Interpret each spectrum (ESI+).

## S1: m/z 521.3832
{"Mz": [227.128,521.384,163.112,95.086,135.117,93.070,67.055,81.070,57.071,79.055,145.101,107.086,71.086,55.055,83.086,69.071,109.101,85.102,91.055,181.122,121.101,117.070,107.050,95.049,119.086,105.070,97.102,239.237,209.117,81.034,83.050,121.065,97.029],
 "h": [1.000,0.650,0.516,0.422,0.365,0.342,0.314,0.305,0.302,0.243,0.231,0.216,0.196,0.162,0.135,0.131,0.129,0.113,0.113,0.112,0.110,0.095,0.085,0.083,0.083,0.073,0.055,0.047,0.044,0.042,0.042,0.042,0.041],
 "assignment": ["C12H19O4+","precursor","C11H15O+","C7H11+","C10H15+","C7H9+","C5H7+","C6H9+","C4H9+","C6H7+","C11H13+","C8H11+","C5H11+","C4H7+","C6H11+","C5H9+","C8H13+","C6H13+","C7H7+","C11H17O2+","C9H13+","C9H9+","C7H7O+","C6H7O+","C9H11+","C8H9+","C7H13+","C16H31O+","C12H17O3+","C5H5O+","C5H7O+","C8H9O+","C5H5O2+"]}
Annotation: Tentative composition C31H53O6+. (p = 0.81). Energy setting: 27.5.

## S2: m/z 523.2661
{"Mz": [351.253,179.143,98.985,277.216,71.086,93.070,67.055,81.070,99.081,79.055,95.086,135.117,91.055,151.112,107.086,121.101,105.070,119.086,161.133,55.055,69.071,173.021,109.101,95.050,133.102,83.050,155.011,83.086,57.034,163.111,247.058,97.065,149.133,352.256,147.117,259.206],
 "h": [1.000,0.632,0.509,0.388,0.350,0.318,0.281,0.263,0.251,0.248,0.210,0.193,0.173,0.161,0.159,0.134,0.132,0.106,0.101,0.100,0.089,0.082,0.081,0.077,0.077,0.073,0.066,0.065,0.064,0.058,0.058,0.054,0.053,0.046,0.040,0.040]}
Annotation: Fragments with one fitting formula: 163.111 C11H15O+, 161.133 C12H17+, 151.112 C10H15O+, 149.133 C11H17+, 135.117 C10H15+, 133.102 C10H13+, 121.101 C9H13+, 119.086 C9H11+, 109.101 C8H13+, 107.086 C8H11+, 105.070 C8H9+, 99.081 C6H11O+, 97.065 C6H9O+, 95.086 C7H11+, 95.050 C6H7O+, 93.070 C7H9+, 91.055 C7H7+, 83.086 C6H11+, 83.050 C5H7O+, 81.070 C6H9+. Candidate ion formulas, none certain: C24H44O10P+ (score 0.34, explains 81%); C29H40NaO7+ (score 0.18, explains 81%). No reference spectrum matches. Energy setting: 27.5.

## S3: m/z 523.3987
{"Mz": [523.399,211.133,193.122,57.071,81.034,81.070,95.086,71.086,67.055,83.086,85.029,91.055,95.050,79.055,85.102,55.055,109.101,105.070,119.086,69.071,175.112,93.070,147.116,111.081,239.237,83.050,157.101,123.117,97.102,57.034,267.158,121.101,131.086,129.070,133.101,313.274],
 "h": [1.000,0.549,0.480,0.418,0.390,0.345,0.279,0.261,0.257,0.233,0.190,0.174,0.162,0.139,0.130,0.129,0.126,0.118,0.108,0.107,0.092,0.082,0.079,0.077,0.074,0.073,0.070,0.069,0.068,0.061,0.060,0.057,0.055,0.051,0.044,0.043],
 "assignment": ["precursor","C12H19O3+","C12H17O2+","C4H9+","C5H5O+","C6H9+","C7H11+","C5H11+","C5H7+","C6H11+","C4H5O2+","C7H7+","C6H7O+","C6H7+","C6H13+","C4H7+","C8H13+","C8H9+","C9H11+","C5H9+","C12H15O+","C7H9+","C11H15+","C7H11O+","C16H31O+","C5H7O+","C12H13+","C9H15+","C7H13+","C3H5O+","","C9H13+","C10H11+","C10H9+","C10H13+","C19H37O3+"]}
Annotation: Tentative composition C31H55O6+. (p = 0.81). Energy setting: 27.5.

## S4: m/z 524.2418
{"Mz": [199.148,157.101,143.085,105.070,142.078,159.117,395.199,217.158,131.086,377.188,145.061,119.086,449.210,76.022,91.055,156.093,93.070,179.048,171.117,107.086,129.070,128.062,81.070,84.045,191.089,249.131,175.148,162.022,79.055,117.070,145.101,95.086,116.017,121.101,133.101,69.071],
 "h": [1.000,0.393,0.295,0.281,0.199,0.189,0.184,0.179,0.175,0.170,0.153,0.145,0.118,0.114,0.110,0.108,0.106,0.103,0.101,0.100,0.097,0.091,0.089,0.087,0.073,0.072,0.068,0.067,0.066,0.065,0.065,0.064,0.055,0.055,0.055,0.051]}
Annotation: Precursor loses C2H5NO2 to 449.210, C5H7NO3 to 395.199. Fragments with one fitting formula: 171.117 C13H15+, 159.117 C12H15+, 157.101 C12H13+, 145.101 C11H13+, 145.061 C5H9N2O3+, 143.085 C11H11+, 133.101 C10H13+, 131.086 C10H11+, 129.070 C10H9+, 121.101 C9H13+, 119.086 C9H11+, 117.070 C9H9+, 107.086 C8H11+, 105.070 C8H9+, 95.086 C7H11+, 93.070 C7H9+, 91.055 C7H7+, 84.045 C4H6NO+, 81.070 C6H9+, 79.055 C6H7+. Candidate ion formulas, none certain: C25H38N3O7S+ (score 0.33, explains 96%). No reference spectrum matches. Energy setting: 27.5.

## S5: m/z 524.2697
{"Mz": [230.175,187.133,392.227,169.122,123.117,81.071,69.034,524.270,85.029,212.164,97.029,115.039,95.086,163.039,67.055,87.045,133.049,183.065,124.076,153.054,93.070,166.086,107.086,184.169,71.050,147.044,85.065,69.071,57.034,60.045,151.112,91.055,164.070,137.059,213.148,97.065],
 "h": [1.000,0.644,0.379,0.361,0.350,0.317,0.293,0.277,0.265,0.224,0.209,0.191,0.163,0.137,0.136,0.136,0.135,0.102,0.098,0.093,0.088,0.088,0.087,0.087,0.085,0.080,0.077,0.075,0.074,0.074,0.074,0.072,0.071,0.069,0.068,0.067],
 "assignment": ["C12H24NO3+","C10H19O3+","","C10H17O2+","C9H15+","C6H9+","C4H5O+","precursor","C4H5O2+","C12H22NO2+","C5H5O2+","C5H7O3+","C7H11+","C9H7O3+","C5H7+","C4H7O2+","C5H9O4+","C9H11O4+","C7H10NO+","C8H9O3+","C7H9+","C9H12NO2+","C8H11+","C11H22NO+","C4H7O+","C9H7O2+","C5H9O+","C5H9+","C3H5O+","C2H6NO+","C10H15O+","C7H7+","C9H10NO2+","C8H9O2+","C12H21O3+","C6H9O+"]}
Annotation: Tentative composition C23H42NO12+. (p = 0.87). Energy setting: 27.5.

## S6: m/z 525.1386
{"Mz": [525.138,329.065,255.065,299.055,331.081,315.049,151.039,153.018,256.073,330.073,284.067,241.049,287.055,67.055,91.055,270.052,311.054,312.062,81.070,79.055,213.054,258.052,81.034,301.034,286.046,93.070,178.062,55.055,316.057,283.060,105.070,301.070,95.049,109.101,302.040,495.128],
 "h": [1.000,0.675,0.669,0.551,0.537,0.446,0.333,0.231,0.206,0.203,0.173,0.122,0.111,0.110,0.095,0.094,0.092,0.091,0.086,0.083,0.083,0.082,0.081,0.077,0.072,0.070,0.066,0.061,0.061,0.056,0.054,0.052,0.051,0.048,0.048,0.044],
 "assignment": ["precursor","C17H13O7+","C15H11O4+","C16H11O6+","C17H15O7+","C16H11O7+","C8H7O3+","C7H5O4+","C15H12O4+•","C17H14O7+•","","C14H9O4+","C15H11O6+","C5H7+","C7H7+","C15H10O5+•","","","C6H9+","C6H7+","C13H9O3+","C14H10O5+•","C5H5O+","C15H9O7+","","C7H9+","","C4H7+","","C16H11O5+","C8H9+","C16H13O6+","C6H7O+","C8H13+","","C26H23O10+ (CH2O lost)"]}
Annotation: Ion C27H25O11+, likely [M+H]+ of C27H24O11; structure open. (p = 0.78). Energy setting: 27.5.
Ranked candidates for C27H24O11 [M+H]+: 0.20 COc1cc(C(=O)C(CO)Oc2c(OC)cc(-c3cc(=O)c4c(O)cc(O)cc4o3)cc2OC)ccc1O (in silico); 0.80 none of these

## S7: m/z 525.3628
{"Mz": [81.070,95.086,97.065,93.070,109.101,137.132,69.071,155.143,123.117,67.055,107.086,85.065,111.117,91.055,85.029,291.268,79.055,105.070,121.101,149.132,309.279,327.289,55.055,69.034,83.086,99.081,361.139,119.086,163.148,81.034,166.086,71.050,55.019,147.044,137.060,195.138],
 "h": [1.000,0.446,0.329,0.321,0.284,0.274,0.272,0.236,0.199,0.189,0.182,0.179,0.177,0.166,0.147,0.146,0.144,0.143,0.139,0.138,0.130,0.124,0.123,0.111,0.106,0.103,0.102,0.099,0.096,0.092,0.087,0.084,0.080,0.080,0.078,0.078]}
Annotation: Candidate ion formulas, none certain: C26H53O10+ (score 0.77, explains 78%). The first would be C26H52O10 as [M+H]+. Assuming C26H53O10+: assigned ions: 327.289 C20H39O3+, 195.138 C12H19O2+, 163.148 C12H19+, 155.143 C10H19O+, 149.132 C11H17+, 147.044 C9H7O2+, 137.132 C10H17+, 137.060 C8H9O2+, 123.117 C9H15+, 121.101 C9H13+, 119.086 C9H11+, 111.117 C8H15+, 109.101 C8H13+, 107.086 C8H11+, 105.070 C8H9+, 99.081 C6H11O+, 97.065 C6H9O+, 95.086 C7H11+, 93.070 C7H9+, 91.055 C7H7+, 85.065 C5H9O+, 85.029 C4H5O2+, 83.086 C6H11+, 81.070 C6H9+, 81.034 C5H5O+, 79.055 C6H7+, 71.050 C4H7O+, 69.071 C5H9+, 69.034 C4H5O+, 67.055 C5H7+, 55.055 C4H7+, 55.019 C3H3O+. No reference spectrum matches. Energy setting: 27.5.

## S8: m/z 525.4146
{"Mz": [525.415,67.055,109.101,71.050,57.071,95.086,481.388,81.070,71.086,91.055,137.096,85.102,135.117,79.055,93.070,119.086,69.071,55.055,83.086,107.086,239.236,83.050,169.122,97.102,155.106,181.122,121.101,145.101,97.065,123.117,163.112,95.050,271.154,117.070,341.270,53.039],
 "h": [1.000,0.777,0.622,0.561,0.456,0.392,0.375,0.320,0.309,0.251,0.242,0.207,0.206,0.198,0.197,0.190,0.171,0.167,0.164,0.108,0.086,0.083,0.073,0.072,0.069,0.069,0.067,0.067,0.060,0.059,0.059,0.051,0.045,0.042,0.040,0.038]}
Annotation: Fragments with one fitting formula: 169.122 C10H17O2+, 163.112 C11H15O+, 155.106 C9H15O2+, 145.101 C11H13+, 137.096 C9H13O+, 135.117 C10H15+, 123.117 C9H15+, 121.101 C9H13+, 119.086 C9H11+, 117.070 C9H9+, 109.101 C8H13+, 107.086 C8H11+, 97.102 C7H13+, 97.065 C6H9O+, 95.086 C7H11+, 95.050 C6H7O+, 93.070 C7H9+, 91.055 C7H7+, 85.102 C6H13+, 83.086 C6H11+, 83.050 C5H7O+, 79.055 C6H7+. Formula: undetermined. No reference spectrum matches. Energy setting: 27.5.

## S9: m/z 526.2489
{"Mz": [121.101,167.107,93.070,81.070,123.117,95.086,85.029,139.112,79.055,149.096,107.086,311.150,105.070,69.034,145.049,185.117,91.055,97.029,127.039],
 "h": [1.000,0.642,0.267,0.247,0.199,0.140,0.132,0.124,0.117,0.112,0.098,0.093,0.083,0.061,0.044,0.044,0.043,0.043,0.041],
 "assignment": ["C9H13+","C10H15O2+","C7H9+","C6H9+","C9H15+","C7H11+","C4H5O2+","C9H15O+","C6H7+","C10H13O+","C8H11+","","C8H9+","C4H5O+","C6H9O4+","C10H17O3+","C7H7+","C5H5O2+","C6H7O3+"]}
Annotation: Tentatively CC(=CCOC1OC(CO)C(O)C(O)C1O)CCC=C(C)C(=O)OC1OC(CO)C(O)C(O)C1O or a related isomer (C22H36O13, [M+NH4]+). (p = 0.51). Energy setting: 27.5.
Ranked candidates for C22H36O13 [M+NH4]+: 0.20 CC(=CCOC1OC(CO)C(O)C(O)C1O)CCC=C(C)C(=O)OC1OC(CO)C(O)C(O)C1O; 0.03 6-O-Oleuropeoylsucrose, CC(C)(O)C1CC=C(C(=O)OCC2OC(OC3(CO)OC(CO)C(O)C3O)C(O)C(O)C2O)CC1; 0.77 none of these

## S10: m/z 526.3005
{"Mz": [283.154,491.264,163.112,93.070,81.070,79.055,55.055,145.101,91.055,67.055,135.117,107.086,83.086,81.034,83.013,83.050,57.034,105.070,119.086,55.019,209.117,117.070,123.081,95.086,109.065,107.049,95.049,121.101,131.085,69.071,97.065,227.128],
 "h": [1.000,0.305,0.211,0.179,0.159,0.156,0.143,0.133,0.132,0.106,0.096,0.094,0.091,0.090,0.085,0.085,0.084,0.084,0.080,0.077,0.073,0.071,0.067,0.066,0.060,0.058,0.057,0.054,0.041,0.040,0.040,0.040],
 "assignment": ["C15H23O5+","C27H39O8+ (H2O + NH3 lost)","C11H15O+","C7H9+","C6H9+","C6H7+","C4H7+","C11H13+","C7H7+","C5H7+","C10H15+","C8H11+","C6H11+","C5H5O+","C4H3O2+","C5H7O+","C3H5O+","C8H9+","C9H11+","C3H3O+","C12H17O3+","C9H9+","C8H11O+","C7H11+","C7H9O+","C7H7O+","C6H7O+","C9H13+","C10H11+","C5H9+","C6H9O+","C12H19O4+"]}
Annotation: Ion C27H44NO9+, likely [M+NH4]+ of C27H40O9; structure open. (p = 0.89). Energy setting: 27.5.

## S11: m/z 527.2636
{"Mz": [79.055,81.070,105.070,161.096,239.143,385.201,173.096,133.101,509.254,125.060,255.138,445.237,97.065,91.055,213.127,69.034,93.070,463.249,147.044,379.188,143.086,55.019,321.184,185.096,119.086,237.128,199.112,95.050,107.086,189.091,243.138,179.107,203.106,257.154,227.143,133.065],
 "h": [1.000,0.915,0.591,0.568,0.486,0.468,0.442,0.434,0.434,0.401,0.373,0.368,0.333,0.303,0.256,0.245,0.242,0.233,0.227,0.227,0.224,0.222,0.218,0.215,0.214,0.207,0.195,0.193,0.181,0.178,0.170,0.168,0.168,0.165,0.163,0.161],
 "assignment": ["C6H7+","C6H9+","C8H9+","C11H13O+","C17H19O+","C23H29O5+","C12H13O+","C10H13+","C30H37O7+ (H2O lost)","C7H9O2+","C17H19O2+","C29H33O4+ (CH6O4 lost)","C6H9O+","C7H7+","C15H17O+","C4H5O+","C7H9+","C29H35O5+ (CH2O2 + H2O lost)","C9H7O2+","","C11H11+","C3H3O+","","C13H13O+","C9H11+","C17H17O+","C14H15O+","C6H7O+","C8H11+","C12H13O2+","C16H19O2+","C11H15O2+","","C17H21O2+","C16H19O+","C9H9O+"]}
Annotation: Ion C30H39O8+, likely [M+H]+ of C30H38O8; structure open. (p = 0.84). Energy setting: 27.5.

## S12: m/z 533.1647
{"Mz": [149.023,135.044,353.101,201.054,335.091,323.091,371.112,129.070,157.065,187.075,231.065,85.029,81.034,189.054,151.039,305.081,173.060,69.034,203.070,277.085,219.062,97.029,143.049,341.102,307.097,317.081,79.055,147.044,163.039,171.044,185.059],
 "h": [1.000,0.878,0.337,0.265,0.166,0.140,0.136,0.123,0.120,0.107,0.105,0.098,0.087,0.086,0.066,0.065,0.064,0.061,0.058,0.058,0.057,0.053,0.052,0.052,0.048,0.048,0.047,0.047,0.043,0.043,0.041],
 "assignment": ["C8H5O3+","C8H7O2+","C20H17O6+","C12H9O3+","C20H15O5+","C19H15O5+","C20H19O7+","C10H9+","C11H9O+","C12H11O2+","C13H11O4+","C4H5O2+","C5H5O+","C11H9O3+","C8H7O3+","C19H13O4+","C11H9O2+","C4H5O+","C12H11O3+","C18H13O3+","","C5H5O2+","C10H7O+","C19H17O6+","C19H15O4+","","C6H7+","C9H7O2+","C9H7O3+","C11H7O2+","C12H9O2+"]}
Annotation: Tentatively OCC1OC(OC2OC(c3ccc4c(c3)OCO4)C3COC(c4ccc5c(c4)OCO5)C23)C(O)C(O)C1O or a related isomer (C26H28O12, [M+H]+). (p = 0.50). Energy setting: 27.5.
Ranked candidates for C26H28O12 [M+H]+: 0.24 OCC1OC(OC2OC(c3ccc4c(c3)OCO4)C3COC(c4ccc5c(c4)OCO5)C23)C(O)C(O)C1O; 0.05 Sesaminol glucoside, OCC1OC(Oc2cc3c(cc2C2OCC4C(c5ccc6c(c5)OCO6)OCC24)OCO3)C(O)C(O)C1O; 0.71 none of these

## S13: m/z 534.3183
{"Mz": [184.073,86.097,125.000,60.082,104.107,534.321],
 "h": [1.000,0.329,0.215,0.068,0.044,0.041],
 "assignment": ["C5H15NO4P+","C5H12N+","C2H6O4P+","C3H10N+","C5H14NO+","precursor"]}
Annotation: Likely the lipid PC 18:2 (C26H48NO8P, [M+H]+). (p = 0.72). Energy setting: 27.5.

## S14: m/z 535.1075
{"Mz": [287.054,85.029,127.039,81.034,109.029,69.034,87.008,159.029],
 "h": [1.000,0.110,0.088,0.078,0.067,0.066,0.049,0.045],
 "assignment": ["C15H11O6+","C4H5O2+","C6H7O3+","C5H5O+","C6H5O2+","C4H5O+","C3H3O3+","C6H7O5+"]}
Annotation: Likely UNII-Y21Y84KXUM, O=C(O)CC(=O)OCC1OC(Oc2c(-c3ccc(O)cc3)oc3cc(O)cc(O)c3c2=O)C(O)C(O)C1O or a close isomer (C24H22O14, [M+H]+). Likely class: Flavonoids. (p = 0.75). Energy setting: 27.5.
Ranked candidates for C24H22O14 [M+H]+: 0.75 UNII-Y21Y84KXUM, O=C(O)CC(=O)OCC1OC(Oc2c(-c3ccc(O)cc3)oc3cc(O)cc(O)c3c2=O)C(O)C(O)C1O; 0.25 none of these

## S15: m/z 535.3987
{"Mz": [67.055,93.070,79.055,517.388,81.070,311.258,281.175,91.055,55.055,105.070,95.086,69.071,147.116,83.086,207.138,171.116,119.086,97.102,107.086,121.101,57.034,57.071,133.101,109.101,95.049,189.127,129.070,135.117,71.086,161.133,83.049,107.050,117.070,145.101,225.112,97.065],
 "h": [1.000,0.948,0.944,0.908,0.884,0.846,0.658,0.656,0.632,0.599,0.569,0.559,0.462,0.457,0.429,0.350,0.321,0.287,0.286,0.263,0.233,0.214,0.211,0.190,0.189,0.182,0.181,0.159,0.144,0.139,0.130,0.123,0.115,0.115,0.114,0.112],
 "assignment": ["C5H7+","C7H9+","C6H7+","C32H53O5+ (H2O lost)","C6H9+","C19H35O3+","C16H25O4+","C7H7+","C4H7+","C8H9+","C7H11+","C5H9+","C11H15+","C6H11+","C13H19O2+","C13H15+","C9H11+","C7H13+","C8H11+","C9H13+","C3H5O+","C4H9+","C10H13+","C8H13+","C6H7O+","C13H17O+","C10H9+","C10H15+","C5H11+","C12H17+","C5H7O+","C7H7O+","C9H9+","C11H13+","C12H17O4+","C6H9O+"]}
Annotation: Tentative composition C32H55O6+. (p = 0.78). Energy setting: 27.5.

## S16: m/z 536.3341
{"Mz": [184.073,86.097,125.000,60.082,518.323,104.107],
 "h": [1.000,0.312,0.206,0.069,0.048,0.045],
 "assignment": ["C5H15NO4P+","C5H12N+","C2H6O4P+","C3H10N+","C26H49NO7P+ (H2O lost)","C5H14NO+"]}
Annotation: Ion C26H51NO8P+, likely [M+H]+ of C26H50NO8P; structure open. Likely class: Glycerophospholipids. (p = 0.97). Energy setting: 27.5.

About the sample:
Species named by the depositors: Catalpa ovata
MS platform: Q Exactive
Dataset: Reference metabolome of Catalpa ovata, several tissues, redundant spectra removed
